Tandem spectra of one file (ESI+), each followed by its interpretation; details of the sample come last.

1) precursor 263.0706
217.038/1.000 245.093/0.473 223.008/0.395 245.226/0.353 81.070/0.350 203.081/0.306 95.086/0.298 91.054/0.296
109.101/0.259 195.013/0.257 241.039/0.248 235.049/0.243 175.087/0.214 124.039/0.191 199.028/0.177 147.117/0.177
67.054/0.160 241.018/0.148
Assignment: Low-mass fragments fit 124.039 C6H6NO2+, 109.101 C8H13+, 95.086 C7H11+, 91.054 C7H7+, 81.070 C6H9+, 67.054 C5H7+. It comes off at 1.5 min.

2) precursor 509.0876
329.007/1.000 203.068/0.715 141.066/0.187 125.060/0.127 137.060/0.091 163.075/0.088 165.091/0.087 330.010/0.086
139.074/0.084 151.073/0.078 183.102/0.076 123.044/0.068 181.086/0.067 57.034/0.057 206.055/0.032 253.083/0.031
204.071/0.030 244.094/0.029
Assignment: Low-mass fragments fit 141.066 C6H9N2O2+, 137.060 C8H9O2+, 125.060 C7H9O2+, 123.044 C7H7O2+, 57.034 C3H5O+. It comes off at 3.7 min.

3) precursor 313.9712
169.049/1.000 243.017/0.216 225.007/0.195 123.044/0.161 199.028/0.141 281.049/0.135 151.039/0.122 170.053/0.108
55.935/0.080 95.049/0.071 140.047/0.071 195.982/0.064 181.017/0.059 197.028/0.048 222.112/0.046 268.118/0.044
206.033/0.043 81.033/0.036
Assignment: Low-mass fragments fit 95.049 C6H7O+. It comes off at 0.6 min.

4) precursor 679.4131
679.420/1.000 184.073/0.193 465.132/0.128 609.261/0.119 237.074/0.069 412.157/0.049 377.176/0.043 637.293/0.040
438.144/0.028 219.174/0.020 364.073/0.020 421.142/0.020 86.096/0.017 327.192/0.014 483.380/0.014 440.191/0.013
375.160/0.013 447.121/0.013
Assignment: Low-mass fragments fit 86.096 C5H12N+. It comes off at 8.1 min.

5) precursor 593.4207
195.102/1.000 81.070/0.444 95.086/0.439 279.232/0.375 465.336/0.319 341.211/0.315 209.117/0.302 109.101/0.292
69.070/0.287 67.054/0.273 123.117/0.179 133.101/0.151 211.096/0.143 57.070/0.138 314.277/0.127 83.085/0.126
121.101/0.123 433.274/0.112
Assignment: Best ion formula, uncertain: C38H57O5+. It comes off at 8.9 min.
Assigned peaks: m/z 57.070 C4H9+ | m/z 67.054 C5H7+ | m/z 69.070 C5H9+ | m/z 81.070 C6H9+ | m/z 83.085 C6H11+ | m/z 95.086 C7H11+ | m/z 109.101 C8H13+ | m/z 121.101 C9H13+ | m/z 123.117 C9H15+ | m/z 133.101 C10H13+ | m/z 195.102 C11H15O3+ | m/z 209.117 C12H17O3+ | m/z 211.096 C11H15O4+ | m/z 279.232 C18H31O2+ | m/z 341.211 C22H29O3+ | m/z 433.274 C29H37O3+ | m/z 465.336 C31H45O3+

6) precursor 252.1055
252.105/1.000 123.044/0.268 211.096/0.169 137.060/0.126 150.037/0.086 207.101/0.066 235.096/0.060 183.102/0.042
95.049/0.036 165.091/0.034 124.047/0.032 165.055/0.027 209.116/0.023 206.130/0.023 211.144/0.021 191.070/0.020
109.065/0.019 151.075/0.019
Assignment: Low-mass fragments fit 137.060 C8H9O2+, 123.044 C7H7O2+, 109.065 C7H9O+, 95.049 C6H7O+. It comes off at 3.7 min.

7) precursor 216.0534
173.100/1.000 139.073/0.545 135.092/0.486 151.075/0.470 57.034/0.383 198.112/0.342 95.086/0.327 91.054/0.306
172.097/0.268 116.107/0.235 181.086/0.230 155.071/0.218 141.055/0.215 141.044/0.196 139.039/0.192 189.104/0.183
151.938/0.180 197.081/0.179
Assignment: Low-mass fragments fit 155.071 C8H11O3+, 141.055 C7H9O3+, 139.039 C7H7O3+, 135.092 C8H11N2+, 57.034 C3H5O+. It comes off at 2.4 min.

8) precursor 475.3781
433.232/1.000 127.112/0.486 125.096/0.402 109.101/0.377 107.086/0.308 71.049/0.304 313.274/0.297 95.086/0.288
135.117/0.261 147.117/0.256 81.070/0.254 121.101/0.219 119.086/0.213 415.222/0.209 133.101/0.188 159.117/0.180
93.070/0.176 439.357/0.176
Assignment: The ion is C30H51O4+. It comes off at 6.4 min.
Assigned peaks: m/z 71.049 C4H7O+ | m/z 81.070 C6H9+ | m/z 93.070 C7H9+ | m/z 95.086 C7H11+ | m/z 107.086 C8H11+ | m/z 109.101 C8H13+ | m/z 119.086 C9H11+ | m/z 121.101 C9H13+ | m/z 125.096 C8H13O+ | m/z 127.112 C8H15O+ | m/z 133.101 C10H13+ | m/z 135.117 C10H15+ | m/z 147.117 C11H15+ | m/z 159.117 C12H15+ | m/z 313.274 C19H37O3+ | m/z 439.357 C30H47O2+ (2 H2O lost)

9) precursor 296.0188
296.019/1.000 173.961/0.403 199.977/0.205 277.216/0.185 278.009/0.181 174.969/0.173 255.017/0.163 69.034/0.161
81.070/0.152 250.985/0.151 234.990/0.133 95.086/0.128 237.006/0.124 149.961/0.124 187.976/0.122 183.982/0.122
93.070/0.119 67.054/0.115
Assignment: Precursor loses H2O to 278.009, C6H10O4 to 149.961. Low-mass fragments fit 95.086 C7H11+, 93.070 C7H9+, 81.070 C6H9+, 69.034 C4H5O+, 67.054 C5H7+. It comes off at 0.3 min.

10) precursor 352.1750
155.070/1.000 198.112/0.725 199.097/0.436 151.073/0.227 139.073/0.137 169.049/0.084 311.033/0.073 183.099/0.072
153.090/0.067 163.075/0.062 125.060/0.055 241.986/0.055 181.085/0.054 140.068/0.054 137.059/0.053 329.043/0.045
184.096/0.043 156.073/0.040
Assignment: Best ion formula, uncertain: C18H26NO6+. It comes off at 0.7 min.
Assigned peaks: m/z 125.060 C7H9O2+ | m/z 137.059 C8H9O2+ | m/z 153.090 C9H13O2+ | m/z 155.070 C8H11O3+ | m/z 163.075 C10H11O2+ | m/z 169.049 C8H9O4+ | m/z 181.085 C10H13O3+ | m/z 184.096 C9H14NO3+ | m/z 198.112 C10H16NO3+ | m/z 199.097 C10H15O4+

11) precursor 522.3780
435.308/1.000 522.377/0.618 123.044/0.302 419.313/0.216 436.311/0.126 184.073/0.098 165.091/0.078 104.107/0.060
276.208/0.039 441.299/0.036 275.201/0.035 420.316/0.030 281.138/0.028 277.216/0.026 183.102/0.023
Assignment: Low-mass fragments fit 123.044 C7H7O2+, 104.107 C5H14NO+. It comes off at 6.9 min.

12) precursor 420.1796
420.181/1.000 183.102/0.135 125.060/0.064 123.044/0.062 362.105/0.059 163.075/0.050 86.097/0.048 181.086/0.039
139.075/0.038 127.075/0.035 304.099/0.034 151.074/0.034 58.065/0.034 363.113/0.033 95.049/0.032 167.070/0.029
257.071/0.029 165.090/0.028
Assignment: Low-mass fragments fit 167.070 C9H11O3+, 127.075 C7H11O2+, 125.060 C7H9O2+, 123.044 C7H7O2+, 95.049 C6H7O+, 86.097 C5H12N+, 58.065 C3H8N+. Tentative formulas, best first: C17H30N3O7S+ 0.18. It comes off at 3.7 min.

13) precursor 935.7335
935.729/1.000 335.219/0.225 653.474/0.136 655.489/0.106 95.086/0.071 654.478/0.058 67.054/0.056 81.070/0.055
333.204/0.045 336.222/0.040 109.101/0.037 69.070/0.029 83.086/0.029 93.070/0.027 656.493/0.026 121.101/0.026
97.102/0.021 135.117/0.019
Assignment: Best ion formula, uncertain: C57H100NaO8+. It comes off at 11.6 min.
Assigned peaks: m/z 67.054 C5H7+ | m/z 69.070 C5H9+ | m/z 81.070 C6H9+ | m/z 83.086 C6H11+ | m/z 93.070 C7H9+ | m/z 95.086 C7H11+ | m/z 97.102 C7H13+ | m/z 109.101 C8H13+ | m/z 121.101 C9H13+ | m/z 135.117 C10H15+ | m/z 333.204 C18H30NaO4+ | m/z 335.219 C18H32NaO4+ | m/z 653.474 C39H66NaO6+ | m/z 655.489 C39H68NaO6+ | m/z 935.729 C57H100NaO8+ precursor

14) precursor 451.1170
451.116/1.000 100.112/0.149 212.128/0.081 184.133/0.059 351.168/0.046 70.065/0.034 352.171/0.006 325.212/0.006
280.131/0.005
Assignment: Low-mass fragments fit 100.112 C6H14N+, 70.065 C4H8N+. It comes off at 4.8 min.

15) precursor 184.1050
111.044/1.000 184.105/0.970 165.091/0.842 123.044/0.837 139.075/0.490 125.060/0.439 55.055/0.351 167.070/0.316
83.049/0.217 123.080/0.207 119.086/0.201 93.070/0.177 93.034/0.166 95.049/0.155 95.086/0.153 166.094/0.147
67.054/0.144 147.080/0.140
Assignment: Likely formula C10H14O3 ([M+H]+, ion C10H15O3+). The selected precursor is its M+1 isotope peak. It comes off at 11.2 min.

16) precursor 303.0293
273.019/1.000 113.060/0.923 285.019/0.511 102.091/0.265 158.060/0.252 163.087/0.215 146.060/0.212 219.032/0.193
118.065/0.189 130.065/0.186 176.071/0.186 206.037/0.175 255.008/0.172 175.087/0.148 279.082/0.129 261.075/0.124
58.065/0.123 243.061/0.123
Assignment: Likely formula C12H12Cl2N2O3 ([M+H]+, ion C12H13Cl2N2O3+). It comes off at 1.2 min.
Assigned peaks: m/z 58.065 C3H8N+ | m/z 113.060 C6H9O2+ | m/z 118.065 C8H8N+ | m/z 130.065 C9H8N+ | m/z 146.060 C9H8NO+ | m/z 158.060 C10H8NO+ | m/z 163.087 C9H11N2O+ | m/z 175.087 C10H11N2O+ | m/z 176.071 C10H10NO2+ | m/z 206.037 C11H9ClNO+ (CH4ClNO2 lost) | m/z 219.032 C11H8ClN2O+ (CH5ClO2 lost) | m/z 255.008 C11H9Cl2N2O+ (CH4O2 lost) | m/z 273.019 C11H11Cl2N2O2+ (CH2O lost) | m/z 285.019 C12H11Cl2N2O2+ (H2O lost)

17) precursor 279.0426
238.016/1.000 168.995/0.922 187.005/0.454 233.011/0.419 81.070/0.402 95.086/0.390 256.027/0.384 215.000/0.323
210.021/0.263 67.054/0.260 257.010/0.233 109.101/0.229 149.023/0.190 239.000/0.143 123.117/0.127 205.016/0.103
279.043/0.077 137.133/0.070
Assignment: Low-mass fragments fit 81.070 C6H9+, 67.054 C5H7+. It comes off at 1.5 min.

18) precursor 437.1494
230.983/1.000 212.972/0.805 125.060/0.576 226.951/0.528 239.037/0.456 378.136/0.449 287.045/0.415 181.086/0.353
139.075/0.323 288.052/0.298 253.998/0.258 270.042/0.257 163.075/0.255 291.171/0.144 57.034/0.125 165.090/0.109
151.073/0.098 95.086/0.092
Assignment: Low-mass fragments fit 125.060 C7H9O2+, 95.086 C7H11+, 57.034 C3H5O+. Tentative formulas, best first: C19H25N4O6S+ 0.14. It comes off at 3.9 min.

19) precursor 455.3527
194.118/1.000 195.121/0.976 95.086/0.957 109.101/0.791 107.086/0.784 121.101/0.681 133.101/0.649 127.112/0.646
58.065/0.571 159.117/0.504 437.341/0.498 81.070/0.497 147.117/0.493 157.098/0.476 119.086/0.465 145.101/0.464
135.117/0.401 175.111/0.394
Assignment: Low-mass fragments fit 159.117 C12H15+, 147.117 C11H15+, 145.101 C11H13+, 135.117 C10H15+, 133.101 C10H13+, 127.112 C8H15O+, 121.101 C9H13+, 119.086 C9H11+, 109.101 C8H13+, 107.086 C8H11+, 95.086 C7H11+, 81.070 C6H9+, 58.065 C3H8N+. It comes off at 5.8 min.

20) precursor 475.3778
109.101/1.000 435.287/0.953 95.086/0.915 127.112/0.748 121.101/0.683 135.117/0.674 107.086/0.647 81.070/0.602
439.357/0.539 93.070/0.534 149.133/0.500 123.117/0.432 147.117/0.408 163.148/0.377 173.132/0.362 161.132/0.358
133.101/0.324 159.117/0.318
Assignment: Likely formula C30H50O4 ([M+H]+, ion C30H51O4+). It comes off at 7.9 min.
Assigned peaks: m/z 81.070 C6H9+ | m/z 93.070 C7H9+ | m/z 95.086 C7H11+ | m/z 107.086 C8H11+ | m/z 109.101 C8H13+ | m/z 121.101 C9H13+ | m/z 123.117 C9H15+ | m/z 127.112 C8H15O+ | m/z 133.101 C10H13+ | m/z 135.117 C10H15+ | m/z 147.117 C11H15+ | m/z 149.133 C11H17+ | m/z 159.117 C12H15+ | m/z 161.132 C12H17+ | m/z 163.148 C12H19+ | m/z 173.132 C13H17+ | m/z 439.357 C30H47O2+ (2 H2O lost)

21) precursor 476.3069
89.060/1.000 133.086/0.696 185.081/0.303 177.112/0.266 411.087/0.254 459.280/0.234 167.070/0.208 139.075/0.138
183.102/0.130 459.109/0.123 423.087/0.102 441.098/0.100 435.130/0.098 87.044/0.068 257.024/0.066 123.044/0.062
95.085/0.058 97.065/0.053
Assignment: Likely decaethylene glycol, OCCOCCOCCOCCOCCOCCOCCOCCOCCOCCO (C20H42O11, [M+NH4]+). Likely class: Organooxygen compounds. It comes off at 3.0 min.
Assigned peaks: m/z 87.044 C4H7O2+ | m/z 89.060 C4H9O2+ (piece *CCOCCO) | m/z 95.085 C7H11+ | m/z 97.065 C6H9O+ | m/z 123.044 C7H7O2+ | m/z 133.086 C6H13O3+ (piece *CCOCCOCCO) | m/z 139.075 C8H11O2+ | m/z 167.070 C9H11O3+ | m/z 177.112 C8H17O4+ (piece *CCOCCOCCOCCO) | m/z 183.102 C10H15O3+ | m/z 185.081 C9H13O4+ | m/z 459.280 C20H43O11+ (NH3 lost)
Ranked candidates for C20H42O11 [M+NH4]+: decaethylene glycol, OCCOCCOCCOCCOCCOCCOCCOCCOCCOCCO: 84% | something else: 16%

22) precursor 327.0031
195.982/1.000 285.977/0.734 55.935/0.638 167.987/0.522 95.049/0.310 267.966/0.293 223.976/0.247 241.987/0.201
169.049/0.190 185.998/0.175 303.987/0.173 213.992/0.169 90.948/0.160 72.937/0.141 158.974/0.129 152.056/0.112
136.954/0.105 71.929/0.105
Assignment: Reads as inorganic or metal-containing ion. It comes off at 0.6 min.

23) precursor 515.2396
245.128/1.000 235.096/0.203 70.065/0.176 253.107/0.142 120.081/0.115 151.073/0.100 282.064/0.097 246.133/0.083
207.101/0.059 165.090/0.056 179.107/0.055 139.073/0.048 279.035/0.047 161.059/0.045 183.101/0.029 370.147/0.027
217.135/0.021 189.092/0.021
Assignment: Low-mass fragments fit 120.081 C8H10N+, 70.065 C4H8N+. It comes off at 3.1 min.

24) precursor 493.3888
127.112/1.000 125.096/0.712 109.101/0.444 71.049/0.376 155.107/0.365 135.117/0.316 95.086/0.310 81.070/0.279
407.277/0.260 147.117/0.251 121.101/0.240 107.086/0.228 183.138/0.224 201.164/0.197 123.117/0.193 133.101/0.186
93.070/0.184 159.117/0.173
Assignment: Likely formula C30H52O5 ([M+H]+, ion C30H53O5+). It comes off at 6.3 min.
Assigned peaks: m/z 71.049 C4H7O+ | m/z 81.070 C6H9+ | m/z 93.070 C7H9+ | m/z 95.086 C7H11+ | m/z 107.086 C8H11+ | m/z 109.101 C8H13+ | m/z 121.101 C9H13+ | m/z 123.117 C9H15+ | m/z 125.096 C8H13O+ | m/z 127.112 C8H15O+ | m/z 133.101 C10H13+ | m/z 135.117 C10H15+ | m/z 147.117 C11H15+ | m/z 155.107 C9H15O2+ | m/z 159.117 C12H15+ | m/z 183.138 C11H19O2+ | m/z 201.164 C15H21+

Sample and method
Sample origin: Alternaria
MS platform: Q Exactive
Sample: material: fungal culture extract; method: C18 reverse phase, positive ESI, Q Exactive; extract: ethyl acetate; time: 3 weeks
Dataset: Chemical and Genetic Fungal Diversity
Tags: LCMS, ALTERNARIA
Accession: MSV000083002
